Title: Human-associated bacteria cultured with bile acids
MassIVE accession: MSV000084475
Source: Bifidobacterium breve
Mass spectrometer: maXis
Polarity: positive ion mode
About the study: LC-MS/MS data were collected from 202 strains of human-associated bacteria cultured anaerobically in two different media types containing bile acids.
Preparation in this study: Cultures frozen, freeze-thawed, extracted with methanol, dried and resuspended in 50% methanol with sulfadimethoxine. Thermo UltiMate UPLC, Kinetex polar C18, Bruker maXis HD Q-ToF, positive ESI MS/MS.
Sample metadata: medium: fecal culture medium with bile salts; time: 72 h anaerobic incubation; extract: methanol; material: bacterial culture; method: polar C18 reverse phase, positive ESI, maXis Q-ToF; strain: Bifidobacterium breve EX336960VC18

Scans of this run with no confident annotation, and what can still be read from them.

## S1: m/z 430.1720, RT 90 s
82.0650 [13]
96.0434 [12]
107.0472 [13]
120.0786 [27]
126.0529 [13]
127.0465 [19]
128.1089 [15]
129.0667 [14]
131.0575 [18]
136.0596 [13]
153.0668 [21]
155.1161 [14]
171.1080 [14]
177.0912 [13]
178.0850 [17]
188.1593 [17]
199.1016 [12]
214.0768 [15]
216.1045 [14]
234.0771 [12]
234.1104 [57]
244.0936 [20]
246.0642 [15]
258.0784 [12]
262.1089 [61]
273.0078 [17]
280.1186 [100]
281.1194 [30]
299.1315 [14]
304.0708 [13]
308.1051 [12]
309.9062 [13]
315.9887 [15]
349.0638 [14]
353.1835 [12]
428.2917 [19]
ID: Composition C19H28NO10+; not identified further. A better scan would help confirm this.

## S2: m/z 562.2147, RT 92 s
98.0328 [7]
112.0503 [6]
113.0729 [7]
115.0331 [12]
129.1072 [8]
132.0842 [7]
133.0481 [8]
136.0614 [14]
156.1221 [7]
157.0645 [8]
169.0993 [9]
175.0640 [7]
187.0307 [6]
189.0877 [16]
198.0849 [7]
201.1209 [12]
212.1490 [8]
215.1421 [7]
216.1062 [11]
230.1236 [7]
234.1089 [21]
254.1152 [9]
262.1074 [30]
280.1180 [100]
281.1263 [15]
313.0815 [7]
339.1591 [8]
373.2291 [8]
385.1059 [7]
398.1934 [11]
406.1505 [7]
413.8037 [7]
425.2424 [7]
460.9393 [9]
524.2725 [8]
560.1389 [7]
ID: Tentative composition C24H36NO14+. A better scan would help confirm this. Estimated probability 0.72.
Peak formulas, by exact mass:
  m/z 398.1934 C20H30O8+•
  m/z 339.1591 C21H23O4+
  m/z 281.1263 C14H19NO5+•
  m/z 280.1180 C14H18NO5+
  m/z 262.1074 C14H16NO4+
  m/z 215.1421 C15H19O+
  m/z 157.0645 C11H9O+

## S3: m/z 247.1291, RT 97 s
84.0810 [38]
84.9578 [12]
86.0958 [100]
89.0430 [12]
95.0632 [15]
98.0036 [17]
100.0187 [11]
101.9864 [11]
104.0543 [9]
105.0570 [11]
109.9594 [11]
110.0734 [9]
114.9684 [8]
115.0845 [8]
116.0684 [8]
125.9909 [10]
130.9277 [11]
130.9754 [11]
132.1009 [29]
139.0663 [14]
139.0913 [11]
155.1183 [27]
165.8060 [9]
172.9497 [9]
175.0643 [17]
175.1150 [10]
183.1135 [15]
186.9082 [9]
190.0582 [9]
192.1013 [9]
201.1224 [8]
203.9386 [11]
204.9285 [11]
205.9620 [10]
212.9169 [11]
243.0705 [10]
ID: Tentative composition C10H19N2O5+. Estimated probability 0.57.
Ranked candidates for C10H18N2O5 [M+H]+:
  Leu-Asp, CC(C)CC(N)C(=O)NC(CC(=O)O)C(=O)O 0.08
  Ile-Asp, CCC(C)C(N)C(=O)NC(CC(=O)O)C(=O)O 0.06
  aspartylleucine, CC(C)CC(NC(=O)C(N)CC(=O)O)C(=O)O 0.06
  Asp-Ile, CCC(C)C(NC(=O)C(N)CC(=O)O)C(=O)O 0.05
  beta-Aspartylleucine, CC(C)CC(NC(=O)CC(N)C(=O)O)C(=O)O 0.04
  other 0.71
Peak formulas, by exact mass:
  m/z 201.1224 C9H17N2O3+ loss of CH2O2
  m/z 183.1135 C9H15N2O2+ loss of CH2O2 + H2O
  m/z 155.1183 C8H15N2O+ loss of C2H4O4
  m/z 132.1009 C6H14NO2+
  m/z 105.0570 C7H7N+•
  m/z 86.0958 C5H12N+
  m/z 84.0810 C5H10N+

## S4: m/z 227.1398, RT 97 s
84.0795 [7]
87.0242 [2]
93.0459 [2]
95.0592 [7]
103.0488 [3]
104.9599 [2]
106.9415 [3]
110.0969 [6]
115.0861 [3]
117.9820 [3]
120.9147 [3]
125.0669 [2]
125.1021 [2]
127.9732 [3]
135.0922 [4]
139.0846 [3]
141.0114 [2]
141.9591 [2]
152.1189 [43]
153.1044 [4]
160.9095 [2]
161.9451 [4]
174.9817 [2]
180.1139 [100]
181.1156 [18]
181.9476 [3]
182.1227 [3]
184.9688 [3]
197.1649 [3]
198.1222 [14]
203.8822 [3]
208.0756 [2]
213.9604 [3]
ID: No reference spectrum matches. Candidate ion formulas, none certain: C11H19N2O3+ 0.24. Small ions: 110.0969 C7H12N+.

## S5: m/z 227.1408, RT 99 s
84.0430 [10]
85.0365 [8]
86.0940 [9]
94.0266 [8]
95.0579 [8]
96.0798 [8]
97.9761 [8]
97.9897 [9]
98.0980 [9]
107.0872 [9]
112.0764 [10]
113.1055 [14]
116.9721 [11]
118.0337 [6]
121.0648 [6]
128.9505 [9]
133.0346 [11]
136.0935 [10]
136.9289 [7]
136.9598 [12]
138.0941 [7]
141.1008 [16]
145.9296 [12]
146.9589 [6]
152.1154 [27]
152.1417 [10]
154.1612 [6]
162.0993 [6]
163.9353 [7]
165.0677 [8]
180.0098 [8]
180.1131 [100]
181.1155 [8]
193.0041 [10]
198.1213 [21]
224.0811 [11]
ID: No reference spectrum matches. No formula scored well. Small ions: 112.0764 C6H10NO+.

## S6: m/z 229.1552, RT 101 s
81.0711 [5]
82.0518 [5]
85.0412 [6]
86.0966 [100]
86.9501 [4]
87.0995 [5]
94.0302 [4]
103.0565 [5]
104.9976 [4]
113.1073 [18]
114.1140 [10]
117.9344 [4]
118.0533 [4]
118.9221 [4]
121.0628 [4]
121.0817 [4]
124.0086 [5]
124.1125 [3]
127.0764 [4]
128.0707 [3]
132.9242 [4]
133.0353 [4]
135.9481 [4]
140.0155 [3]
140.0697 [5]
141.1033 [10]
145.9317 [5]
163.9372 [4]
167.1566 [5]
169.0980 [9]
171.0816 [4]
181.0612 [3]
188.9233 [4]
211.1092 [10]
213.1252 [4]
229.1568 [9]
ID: Tentative composition C11H21N2O3+. Class: Carboxylic acids and derivatives. Estimated probability 0.53.
Peak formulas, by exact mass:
  m/z 229.1568 C11H21N2O3+ precursor
  m/z 169.0980 C8H13N2O2+ loss of C3H8O
  m/z 140.0697 C7H10NO2+ loss of C4H11NO
  m/z 113.1073 C6H13N2+
  m/z 86.0966 C5H12N+

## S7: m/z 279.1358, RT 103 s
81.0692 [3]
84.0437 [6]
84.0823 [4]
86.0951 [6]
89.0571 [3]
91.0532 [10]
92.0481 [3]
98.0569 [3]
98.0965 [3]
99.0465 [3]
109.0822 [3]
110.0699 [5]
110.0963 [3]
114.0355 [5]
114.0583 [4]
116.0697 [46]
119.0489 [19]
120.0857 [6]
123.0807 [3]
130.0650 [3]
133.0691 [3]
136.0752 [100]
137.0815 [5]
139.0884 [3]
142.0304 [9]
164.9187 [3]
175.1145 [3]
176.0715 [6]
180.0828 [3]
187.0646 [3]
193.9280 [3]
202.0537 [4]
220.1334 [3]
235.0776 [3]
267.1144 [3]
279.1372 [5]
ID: [M+H]+ of C14H18N2O4; a weak lead is tyrosyl-proline, NC(Cc1ccc(O)cc1)C(=O)N1CCCC1C(=O)O or something close to it. A better scan would help confirm this. Estimated probability 0.53.
Ranked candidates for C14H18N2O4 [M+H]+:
  tyrosyl-proline, NC(Cc1ccc(O)cc1)C(=O)N1CCCC1C(=O)O 0.16
  other 0.84
Peak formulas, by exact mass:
  m/z 176.0715 C10H10NO2+
  m/z 136.0752 C8H10NO+
  m/z 119.0489 C8H7O+
  m/z 116.0697 C5H10NO2+
  m/z 84.0437 C4H6NO+

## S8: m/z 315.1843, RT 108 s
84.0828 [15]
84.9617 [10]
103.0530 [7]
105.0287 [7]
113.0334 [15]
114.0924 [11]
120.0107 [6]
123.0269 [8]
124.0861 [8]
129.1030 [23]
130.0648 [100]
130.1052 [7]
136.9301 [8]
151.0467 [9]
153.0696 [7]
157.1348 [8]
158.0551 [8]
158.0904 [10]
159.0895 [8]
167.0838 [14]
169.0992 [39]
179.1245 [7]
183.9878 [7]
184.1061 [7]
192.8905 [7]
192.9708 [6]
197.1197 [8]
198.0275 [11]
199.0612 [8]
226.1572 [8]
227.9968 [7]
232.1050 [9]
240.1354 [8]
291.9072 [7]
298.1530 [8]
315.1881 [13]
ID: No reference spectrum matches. No formula scored well. Small ions: 130.0648 C9H8N+, 129.1030 C6H13N2O+, 124.0861 C6H10N3+. Possible markers: 130.0648 (indole methylene).

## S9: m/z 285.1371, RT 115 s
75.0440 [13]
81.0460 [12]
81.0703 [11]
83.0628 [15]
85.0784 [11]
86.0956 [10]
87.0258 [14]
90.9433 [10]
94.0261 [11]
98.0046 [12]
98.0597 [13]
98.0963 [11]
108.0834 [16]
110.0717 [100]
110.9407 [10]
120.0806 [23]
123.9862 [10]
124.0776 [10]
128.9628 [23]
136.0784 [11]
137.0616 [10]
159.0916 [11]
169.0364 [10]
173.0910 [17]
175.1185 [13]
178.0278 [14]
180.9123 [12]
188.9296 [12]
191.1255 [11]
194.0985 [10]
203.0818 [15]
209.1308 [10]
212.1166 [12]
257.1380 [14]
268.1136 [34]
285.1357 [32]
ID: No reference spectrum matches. No formula scored well. Small ions: 159.0916 C10H11N2+, 120.0806 C8H10N+, 98.0963 C6H12N+, 86.0956 C5H12N+, 81.0703 C6H9+, 75.0440 C3H7O2+. Possible markers: 120.0806 (phenylalanine immonium).

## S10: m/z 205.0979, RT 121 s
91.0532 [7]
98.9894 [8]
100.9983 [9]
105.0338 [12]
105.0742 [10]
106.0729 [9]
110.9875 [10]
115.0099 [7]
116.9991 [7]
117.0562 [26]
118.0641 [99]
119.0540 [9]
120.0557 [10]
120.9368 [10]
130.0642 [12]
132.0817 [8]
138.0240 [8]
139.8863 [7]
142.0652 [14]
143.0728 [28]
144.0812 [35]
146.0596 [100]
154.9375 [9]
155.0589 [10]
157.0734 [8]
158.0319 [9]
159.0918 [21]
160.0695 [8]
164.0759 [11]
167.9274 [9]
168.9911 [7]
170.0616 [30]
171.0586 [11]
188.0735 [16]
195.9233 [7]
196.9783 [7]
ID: C11H13N2O2+; most likely C11H12N2O2 as [M+H]+. No structure assigned. Estimated probability 0.90.
Ranked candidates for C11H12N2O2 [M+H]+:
  Tryptophan, NC(Cc1c[nH]c2ccccc12)C(=O)O 0.36
  2-amino-2-(1-methylindol-3-yl)acetic acid, Cn1cc(C(N)C(=O)O)c2ccccc21 0.05
  other 0.59
Peak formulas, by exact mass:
  m/z 159.0918 C10H11N2+ loss of CH2O2
  m/z 146.0596 C9H8NO+ loss of C2H5NO
  m/z 144.0812 C10H10N+ loss of CH3NO2
  m/z 143.0728 C10H9N+•
  m/z 142.0652 C10H8N+ loss of CH5NO2
  m/z 132.0817 C9H10N+ loss of C2H3NO2
  m/z 130.0642 C9H8N+ loss of C2H5NO2
  m/z 118.0641 C8H8N+ loss of C3H5NO2
  m/z 105.0338 C7H5O+
  m/z 91.0532 C7H7+

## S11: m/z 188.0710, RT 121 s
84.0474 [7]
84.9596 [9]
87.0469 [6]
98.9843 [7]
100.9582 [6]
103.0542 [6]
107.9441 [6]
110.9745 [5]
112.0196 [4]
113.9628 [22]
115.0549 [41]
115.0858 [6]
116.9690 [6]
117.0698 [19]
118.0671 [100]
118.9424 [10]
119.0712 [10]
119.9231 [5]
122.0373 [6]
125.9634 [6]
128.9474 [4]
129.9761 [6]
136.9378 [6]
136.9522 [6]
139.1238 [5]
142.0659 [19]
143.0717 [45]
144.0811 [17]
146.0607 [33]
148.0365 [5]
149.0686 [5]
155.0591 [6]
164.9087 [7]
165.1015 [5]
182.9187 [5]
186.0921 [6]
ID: Composition C11H10NO2+; not identified further.

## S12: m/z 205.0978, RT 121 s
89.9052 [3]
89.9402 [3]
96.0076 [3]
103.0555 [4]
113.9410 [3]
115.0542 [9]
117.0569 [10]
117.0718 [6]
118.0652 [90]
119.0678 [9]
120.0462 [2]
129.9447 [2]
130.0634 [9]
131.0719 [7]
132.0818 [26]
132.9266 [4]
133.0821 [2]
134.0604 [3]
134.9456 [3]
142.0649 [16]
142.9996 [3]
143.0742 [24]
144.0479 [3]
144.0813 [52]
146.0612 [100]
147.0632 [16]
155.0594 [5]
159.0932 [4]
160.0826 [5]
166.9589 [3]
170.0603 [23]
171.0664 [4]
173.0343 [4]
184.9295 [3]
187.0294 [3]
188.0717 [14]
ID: Composition C11H13N2O2+; not identified further. Class: Indoles and derivatives. A better scan would help confirm this. Estimated probability 0.98.
Peak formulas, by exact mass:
  m/z 188.0717 C11H10NO2+ loss of NH3
  m/z 170.0603 C11H8NO+ loss of H2O + NH3
  m/z 155.0594 C10H7N2+ loss of CH6O2
  m/z 144.0813 C10H10N+ loss of CH3NO2
  m/z 142.0649 C10H8N+ loss of CH5NO2
  m/z 118.0652 C8H8N+ loss of C3H5NO2
  m/z 115.0542 C9H7+ loss of C2H6N2O2

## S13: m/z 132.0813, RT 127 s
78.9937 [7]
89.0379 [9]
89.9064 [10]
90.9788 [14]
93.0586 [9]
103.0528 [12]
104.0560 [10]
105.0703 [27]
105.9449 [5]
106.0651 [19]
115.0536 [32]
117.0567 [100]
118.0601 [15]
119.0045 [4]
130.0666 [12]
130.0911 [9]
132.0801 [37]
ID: Composition C9H10N+; not identified further. A better scan would help confirm this. Estimated probability 0.98.
Peak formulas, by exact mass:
  m/z 132.0801 C9H10N+ precursor
  m/z 117.0567 C8H7N+•
  m/z 115.0536 C9H7+ loss of NH3
  m/z 106.0651 C7H8N+ loss of C2H2
  m/z 105.0703 C8H9+ loss of HCN
  m/z 89.0379 C7H5+ loss of C2H5N

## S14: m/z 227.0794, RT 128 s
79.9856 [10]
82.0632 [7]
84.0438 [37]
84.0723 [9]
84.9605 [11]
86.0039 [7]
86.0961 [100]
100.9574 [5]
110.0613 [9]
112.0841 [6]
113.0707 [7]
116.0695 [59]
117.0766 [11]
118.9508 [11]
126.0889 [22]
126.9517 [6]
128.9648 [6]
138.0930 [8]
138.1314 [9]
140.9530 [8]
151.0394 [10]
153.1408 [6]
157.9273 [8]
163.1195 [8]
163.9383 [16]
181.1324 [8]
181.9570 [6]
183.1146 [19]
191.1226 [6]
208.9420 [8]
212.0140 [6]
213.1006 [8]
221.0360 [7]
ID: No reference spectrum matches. No formula scored well. Small ions: 113.0707 C5H9N2O+, 86.0961 C5H12N+, 84.0438 C4H6NO+. Possible markers: 86.0961 (leucine or isoleucine immonium), 84.0438 (glutamate or glutamine fragment).

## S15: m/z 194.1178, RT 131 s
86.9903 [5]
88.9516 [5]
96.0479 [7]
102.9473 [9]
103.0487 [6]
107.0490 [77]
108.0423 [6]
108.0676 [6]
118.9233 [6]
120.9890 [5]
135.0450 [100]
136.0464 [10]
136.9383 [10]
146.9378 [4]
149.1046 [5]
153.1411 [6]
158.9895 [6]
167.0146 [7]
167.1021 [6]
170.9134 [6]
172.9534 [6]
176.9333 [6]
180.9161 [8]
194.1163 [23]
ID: Composition C11H16NO2+; not identified further. A better scan would help confirm this. Estimated probability 0.97.
Peak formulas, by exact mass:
  m/z 194.1163 C11H16NO2+ precursor
  m/z 135.0450 C8H7O2+ loss of C3H9N
  m/z 107.0490 C7H7O+ loss of C4H9NO

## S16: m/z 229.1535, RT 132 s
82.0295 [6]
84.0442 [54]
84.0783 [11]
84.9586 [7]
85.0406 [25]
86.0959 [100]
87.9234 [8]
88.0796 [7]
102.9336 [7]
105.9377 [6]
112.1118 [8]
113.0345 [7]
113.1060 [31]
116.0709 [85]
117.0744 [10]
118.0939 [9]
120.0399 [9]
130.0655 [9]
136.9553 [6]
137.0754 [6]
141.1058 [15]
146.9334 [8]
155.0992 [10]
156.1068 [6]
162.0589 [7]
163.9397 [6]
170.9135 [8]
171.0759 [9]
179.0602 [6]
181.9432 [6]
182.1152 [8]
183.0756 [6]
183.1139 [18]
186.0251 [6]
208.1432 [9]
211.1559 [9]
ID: C11H21N2O3+; most likely C11H20N2O3 as [M+H]+. No structure assigned. Class: Carboxylic acids and derivatives. A better scan would help confirm this. Estimated probability 0.79.
Peak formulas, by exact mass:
  m/z 183.1139 C9H15N2O2+ loss of C2H6O
  m/z 171.0759 C7H11N2O3+ loss of C4H10
  m/z 130.0655 C9H8N+ loss of C2H13NO3
  m/z 116.0709 C5H10NO2+
  m/z 113.0345 C4H5N2O2+
  m/z 112.1118 C7H14N+
  m/z 86.0959 C5H12N+
  m/z 85.0406 C3H5N2O+
  m/z 84.0442 C4H6NO+
  m/z 82.0295 C4H4NO+
